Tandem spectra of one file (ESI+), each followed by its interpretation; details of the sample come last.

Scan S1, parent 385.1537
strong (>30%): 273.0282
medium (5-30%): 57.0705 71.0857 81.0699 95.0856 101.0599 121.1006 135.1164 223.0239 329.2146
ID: [M+Na]+ of C20H27O4P; best candidate, uncertain: 2-Ethylhexyl diphenyl phosphate, CCCCC(CC)COP(=O)(Oc1ccccc1)Oc1ccccc1. Likely class: Organic phosphoric acids and derivatives. (p = 0.56). Retention 0.3 min.
Chance of each structure for C20H27O4P [M+Na]+: 2-Ethylhexyl diphenyl phosphate, CCCCC(CC)COP(=O)(Oc1ccccc1)Oc1ccccc1: 0.56; other: 0.44
Peaks: m/z 57.0705 C4H9+; m/z 71.0857 C5H11+; m/z 81.0699 C6H9+; m/z 95.0856 C7H11+; m/z 121.1006 C9H13+; m/z 135.1164 C10H15+; m/z 273.0282 C12H11NaO4P+

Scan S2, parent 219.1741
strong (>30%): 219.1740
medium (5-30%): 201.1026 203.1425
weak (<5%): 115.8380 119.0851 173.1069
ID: Likely formula C15H22O ([M+H]+, ion C15H23O+). (p = 0.70). Retention 2.1 min.
Peaks: m/z 119.0851 C9H11+; m/z 203.1425 C14H19O+ (loss of CH4); m/z 219.1740 C15H23O+ (precursor)

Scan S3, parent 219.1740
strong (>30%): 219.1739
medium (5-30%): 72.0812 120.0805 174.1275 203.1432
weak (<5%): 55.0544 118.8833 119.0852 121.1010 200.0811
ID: Small ions: 174.1275 C12H16N+, 121.1010 C9H13+, 119.0852 C9H11+, 55.0544 C4H7+. Retention 2.7 min.

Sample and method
Organism or sample type: Pseudomonas donghuensis
Mass spectrometer: Q Exactive HF
Genotype: wild type
Strain: SVBP6
Study: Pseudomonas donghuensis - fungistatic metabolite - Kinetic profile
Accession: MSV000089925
